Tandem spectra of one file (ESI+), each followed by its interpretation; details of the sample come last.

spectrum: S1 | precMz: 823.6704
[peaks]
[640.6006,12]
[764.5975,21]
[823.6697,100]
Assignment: Probably SM 41:1;O2, C46H93N2O6P, as [M+Na]+. Estimated probability 0.87. Observed at 481 s.
Peaks:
764.5975 C43H84NNaO6P+ (C3H9N lost)
823.6697 C46H93N2NaO6P+ precursor

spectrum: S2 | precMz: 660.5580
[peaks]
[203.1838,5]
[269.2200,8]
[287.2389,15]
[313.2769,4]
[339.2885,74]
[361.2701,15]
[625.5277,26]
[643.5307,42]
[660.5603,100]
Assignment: Ion C41H74NO5+, likely [M+NH4]+ of C41H70O5; structure open. Class: Glycerolipids. A better scan would help confirm this. Estimated probability 0.92. Observed at 460 s.
Peaks:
339.2885 C21H39O3+
643.5307 C41H71O5+ (NH3 lost)
660.5603 C41H74NO5+ precursor

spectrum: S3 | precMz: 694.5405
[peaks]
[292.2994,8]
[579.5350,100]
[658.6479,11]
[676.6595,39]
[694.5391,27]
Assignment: Ion formula C37H77NO8P+; adduct and structure open. Observed at 514 s.

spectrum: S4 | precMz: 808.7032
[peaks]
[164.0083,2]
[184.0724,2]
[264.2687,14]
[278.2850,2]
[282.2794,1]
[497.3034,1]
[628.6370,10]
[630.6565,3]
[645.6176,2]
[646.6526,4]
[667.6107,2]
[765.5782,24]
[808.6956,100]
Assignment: Tentative composition C49H94NO7+. Estimated probability 0.73. Observed at 517 s.
Peaks:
264.2687 C18H34N+
278.2850 C19H36N+
282.2794 C18H36NO+
628.6370 C43H82NO+
630.6565 C43H84NO+
645.6176 C43H81O3+
646.6526 C43H84NO2+
808.6956 C49H94NO7+ precursor

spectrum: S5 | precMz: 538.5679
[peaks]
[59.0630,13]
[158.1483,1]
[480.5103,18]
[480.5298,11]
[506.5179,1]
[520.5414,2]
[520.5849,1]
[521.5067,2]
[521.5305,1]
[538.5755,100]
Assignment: Likely inorganic or metal-containing ion. A better scan would help confirm this. Estimated probability 0.75. Observed at 470 s.

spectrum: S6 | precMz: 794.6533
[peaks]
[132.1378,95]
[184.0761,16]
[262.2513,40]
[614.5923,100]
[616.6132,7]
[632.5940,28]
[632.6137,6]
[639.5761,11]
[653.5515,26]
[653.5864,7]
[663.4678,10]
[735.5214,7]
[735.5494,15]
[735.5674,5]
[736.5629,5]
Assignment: Ion formula C47H88NO8+; adduct and structure open. Estimated probability 0.92. Observed at 459 s.
Peaks:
132.1378 C7H18NO+
184.0761 C12H10NO+
262.2513 C18H32N+
632.5940 C41H78NO3+
632.6137 C45H78N+
653.5864 C44H77O3+

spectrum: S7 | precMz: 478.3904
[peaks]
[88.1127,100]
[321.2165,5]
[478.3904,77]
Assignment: Tentative composition C29H52NO4+. Class: Steroids and steroid derivatives. Estimated probability 0.76. Observed at 516 s.
Peaks:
88.1127 C5H14N+
478.3904 C29H52NO4+ precursor

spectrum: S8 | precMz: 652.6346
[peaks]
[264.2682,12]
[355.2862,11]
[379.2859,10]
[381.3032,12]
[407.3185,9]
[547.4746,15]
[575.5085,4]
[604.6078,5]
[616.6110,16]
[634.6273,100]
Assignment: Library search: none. Ranked ion formulas (unconfirmed): C40H82N3O3+ (score 0.08, explains 58%). Losses from the precursor: 2 H2O to 616.6110. Observed at 481 s.

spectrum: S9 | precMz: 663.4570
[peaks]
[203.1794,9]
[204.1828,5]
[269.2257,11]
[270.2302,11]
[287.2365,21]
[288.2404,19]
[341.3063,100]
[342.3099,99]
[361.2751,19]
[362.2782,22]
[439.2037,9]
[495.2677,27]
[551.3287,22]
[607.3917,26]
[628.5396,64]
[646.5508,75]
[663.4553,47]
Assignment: Tentative composition C42H64O4P+. Observed at 486 s.

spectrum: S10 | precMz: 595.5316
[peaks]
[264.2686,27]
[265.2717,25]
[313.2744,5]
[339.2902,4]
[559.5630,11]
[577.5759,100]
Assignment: Tentative composition C37H71O5+. Much of the strong signal is not assigned to this ion. Observed at 478 s.

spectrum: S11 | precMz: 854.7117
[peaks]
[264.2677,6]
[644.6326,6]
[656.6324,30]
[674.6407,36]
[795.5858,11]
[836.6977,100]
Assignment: A weak lead: HexCer 44:2;O3, C50H95NO9, [M+H]+. Estimated probability 0.51. Observed at 494 s.
Peaks:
264.2677 C18H34N+
644.6326 C43H82NO2+
656.6324 C44H82NO2+
674.6407 C44H84NO3+
836.6977 C50H94NO8+ (H2O lost)

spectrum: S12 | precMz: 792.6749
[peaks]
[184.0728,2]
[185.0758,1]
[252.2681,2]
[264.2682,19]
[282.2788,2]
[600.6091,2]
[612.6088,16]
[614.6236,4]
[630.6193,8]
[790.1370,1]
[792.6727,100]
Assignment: A weak lead: HexCer 42:2;O2, C48H91NO8, [M+H-H2O]+. Estimated probability 0.60. Observed at 473 s.
Peaks:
184.0728 C9H12O4+•
252.2681 C17H34N+
264.2682 C18H34N+
282.2788 C18H36NO+
600.6091 C41H78NO+
612.6088 C42H78NO+
614.6236 C42H80NO+
630.6193 C42H80NO2+
792.6727 C48H90NO7+ precursor

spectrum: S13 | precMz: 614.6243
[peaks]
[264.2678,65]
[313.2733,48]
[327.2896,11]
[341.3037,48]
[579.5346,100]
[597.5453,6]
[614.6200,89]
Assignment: Tentative composition C42H80NO+. Another ion of the same compound would help confirm this. Much of the strong signal is not assigned to this ion. Observed at 501 s.

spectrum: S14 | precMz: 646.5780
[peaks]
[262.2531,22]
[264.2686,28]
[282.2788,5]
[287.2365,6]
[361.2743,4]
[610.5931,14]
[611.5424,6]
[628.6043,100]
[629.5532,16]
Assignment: Ion formula C41H76NO4+; adduct and structure open. Much of the strong signal is not assigned to this ion. Observed at 486 s.

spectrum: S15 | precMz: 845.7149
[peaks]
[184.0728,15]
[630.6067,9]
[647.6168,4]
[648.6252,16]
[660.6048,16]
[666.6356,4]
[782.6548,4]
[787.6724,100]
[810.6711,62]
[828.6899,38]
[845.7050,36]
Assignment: Probably HexCer 42:1;O3, C48H93NO9, as [M+NH4]+. A better scan would help confirm this. Estimated probability 0.80. Observed at 464 s.
Peaks:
184.0728 C9H12O4+•
630.6067 C38H80NO5+
648.6252 C42H82NO3+
666.6356 C42H84NO4+
782.6548 C46H88NO8+ (C2H9NO lost)
787.6724 C45H91N2O8+ (C3H6O lost)
828.6899 C48H94NO9+ (NH3 lost)

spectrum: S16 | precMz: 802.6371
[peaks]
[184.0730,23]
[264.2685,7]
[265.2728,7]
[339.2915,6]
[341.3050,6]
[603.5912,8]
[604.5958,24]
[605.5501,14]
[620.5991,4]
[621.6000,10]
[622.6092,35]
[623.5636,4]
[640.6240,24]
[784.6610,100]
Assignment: Tentative composition C45H89NO8P+. A better scan would help confirm this. Estimated probability 0.78. Observed at 459 s.
Peaks:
184.0730 C5H15NO4P+
264.2685 C18H34N+
341.3050 C21H41O3+
605.5501 C39H73O4+
620.5991 C40H78NO3+
621.6000 C44H77O+
640.6240 C40H82NO4+

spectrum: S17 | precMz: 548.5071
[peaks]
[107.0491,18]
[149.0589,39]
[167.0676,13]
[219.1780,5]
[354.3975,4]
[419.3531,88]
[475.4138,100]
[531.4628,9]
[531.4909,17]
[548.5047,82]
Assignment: [M+NH4]+ of C35H62O3; probably Irganox 1076, CCCCCCCCCCCCCCCCCCOC(=O)CCc1cc(C(C)(C)C)c(O)c(C(C)(C)C)c1 or a near isomer. Class: Fatty Acyls. Estimated probability 0.76. Observed at 491 s.
Peaks:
107.0491 C7H7O+
149.0589 C9H9O2+
419.3531 C27H47O3+
475.4138 C31H55O3+ (C4H11N lost)
548.5047 C35H66NO3+ precursor
Possible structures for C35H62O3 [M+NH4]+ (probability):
Irganox 1076, CCCCCCCCCCCCCCCCCCOC(=O)CCc1cc(C(C)(C)C)c(O)c(C(C)(C)C)c1 76%
octadecyl 3-(2,3-ditert-butyl-4-hydroxyphenyl)propanoate, CCCCCCCCCCCCCCCCCCOC(=O)CCc1ccc(O)c(C(C)(C)C)c1C(C)(C)C 3%
not listed 21%

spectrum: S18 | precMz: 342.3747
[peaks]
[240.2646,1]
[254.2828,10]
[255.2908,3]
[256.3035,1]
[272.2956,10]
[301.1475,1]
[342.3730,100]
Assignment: Ion formula C22H48NO+; adduct and structure open. A better scan would help confirm this. Estimated probability 0.95. Observed at 462 s.
Peaks:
254.2828 C17H36N+ (C5H12O lost)
272.2956 C17H38NO+ (C5H10 lost)
342.3730 C22H48NO+ precursor

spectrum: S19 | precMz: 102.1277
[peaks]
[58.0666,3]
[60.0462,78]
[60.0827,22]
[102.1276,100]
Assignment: Tentative composition C6H16N+. Observed at 485 s.

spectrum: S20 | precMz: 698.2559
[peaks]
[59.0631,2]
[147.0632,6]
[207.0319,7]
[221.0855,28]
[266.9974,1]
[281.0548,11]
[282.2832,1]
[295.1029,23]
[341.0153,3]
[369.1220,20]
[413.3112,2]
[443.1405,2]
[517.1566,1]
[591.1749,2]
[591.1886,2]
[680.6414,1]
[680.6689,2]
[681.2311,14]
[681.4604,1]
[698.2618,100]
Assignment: Likely siloxane background ion. Estimated probability 0.95. Observed at 519 s.

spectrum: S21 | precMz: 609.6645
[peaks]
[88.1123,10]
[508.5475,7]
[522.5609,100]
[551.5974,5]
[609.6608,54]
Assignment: Likely inorganic or metal-containing ion. Estimated probability 0.80. Observed at 516 s.

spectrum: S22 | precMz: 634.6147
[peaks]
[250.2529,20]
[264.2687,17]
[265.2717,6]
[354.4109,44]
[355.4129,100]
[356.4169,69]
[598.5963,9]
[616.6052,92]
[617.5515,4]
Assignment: Ion formula C41H80NO3+; adduct and structure open. Class: Sphingolipids. Estimated probability 0.98. Observed at 496 s.
Peaks:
250.2529 C17H32N+
264.2687 C18H34N+
354.4109 C24H52N+
616.6052 C41H78NO2+ (H2O lost)

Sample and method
Sample origin: Mus musculus
This injection: time: 24 weeks of age; strain: C57BL/6; material: sciatic nerve; treatment: high-fat diet, diet reversed to control
Project: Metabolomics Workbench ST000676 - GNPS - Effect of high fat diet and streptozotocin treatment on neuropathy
